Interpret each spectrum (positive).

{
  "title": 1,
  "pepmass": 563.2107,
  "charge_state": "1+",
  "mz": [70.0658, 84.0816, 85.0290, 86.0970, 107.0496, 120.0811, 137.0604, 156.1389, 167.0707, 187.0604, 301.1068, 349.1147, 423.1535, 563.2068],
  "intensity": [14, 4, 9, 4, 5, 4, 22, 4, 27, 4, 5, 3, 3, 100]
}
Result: Low-mass fragments fit 156.1389 C9H18NO+, 137.0604 C8H9O2+, 120.0811 C8H10N+, 107.0496 C7H7O+, 86.0970 C5H12N+, 85.0290 C4H5O2+, 84.0816 C5H10N+, 70.0658 C4H8N+. RT 8.1 min.

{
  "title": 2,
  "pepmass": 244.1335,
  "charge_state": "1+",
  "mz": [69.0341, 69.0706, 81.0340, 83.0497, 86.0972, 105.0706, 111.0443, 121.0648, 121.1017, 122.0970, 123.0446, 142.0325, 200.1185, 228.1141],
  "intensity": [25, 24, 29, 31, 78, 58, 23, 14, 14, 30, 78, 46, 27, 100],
  "ann": ["C4H5O+", "C5H9+", "C5H5O+", "C5H7O+", "C5H12N+", "C8H9+", "C6H7O2+", "C8H9O+", "C9H13+", "C8H12N+", "C7H7O2+", "", "", ""]
}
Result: Tentative composition C15H18NO2+. This ion alone may not settle the call. RT 8.1 min.

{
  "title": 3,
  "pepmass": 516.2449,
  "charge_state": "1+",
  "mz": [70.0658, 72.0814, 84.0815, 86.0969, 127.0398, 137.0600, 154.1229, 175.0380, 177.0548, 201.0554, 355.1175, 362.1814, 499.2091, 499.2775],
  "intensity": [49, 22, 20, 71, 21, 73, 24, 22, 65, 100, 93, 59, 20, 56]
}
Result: Low-mass fragments fit 154.1229 C9H16NO+, 127.0398 C6H7O3+, 86.0969 C5H12N+, 84.0815 C5H10N+, 72.0814 C4H10N+, 70.0658 C4H8N+. RT 8.2 min.

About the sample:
Organism: Cyrtopodium glutiniferum
Instrument: Q Exactive Plus
Study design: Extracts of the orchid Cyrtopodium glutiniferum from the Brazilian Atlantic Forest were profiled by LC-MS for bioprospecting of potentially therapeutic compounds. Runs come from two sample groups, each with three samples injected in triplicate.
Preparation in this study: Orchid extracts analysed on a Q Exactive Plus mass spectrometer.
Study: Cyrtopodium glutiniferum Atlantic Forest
